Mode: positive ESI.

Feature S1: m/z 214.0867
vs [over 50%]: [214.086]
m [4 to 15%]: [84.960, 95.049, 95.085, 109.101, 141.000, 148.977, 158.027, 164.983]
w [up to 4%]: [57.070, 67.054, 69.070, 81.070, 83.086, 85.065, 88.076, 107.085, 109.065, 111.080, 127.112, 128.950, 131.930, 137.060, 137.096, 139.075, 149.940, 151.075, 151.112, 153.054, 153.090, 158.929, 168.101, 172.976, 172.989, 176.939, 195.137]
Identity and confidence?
Likely metal adduct ion. (p = 0.51). Eluted at 1.6 min.

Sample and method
Mass spectrometer: Q Exactive
Study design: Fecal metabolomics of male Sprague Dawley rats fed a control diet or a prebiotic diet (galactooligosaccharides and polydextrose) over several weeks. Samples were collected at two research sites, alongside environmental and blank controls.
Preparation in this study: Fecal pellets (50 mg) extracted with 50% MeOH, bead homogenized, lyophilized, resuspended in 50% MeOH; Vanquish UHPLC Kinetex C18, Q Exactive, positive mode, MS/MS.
Run type: standard
Material: sulfa drug standard mix (sulfamethazine, sulfamethizole, sulfachloropyridazine, amitriptyline, coumarin 314)
Dataset: ONR RatStudy
Repository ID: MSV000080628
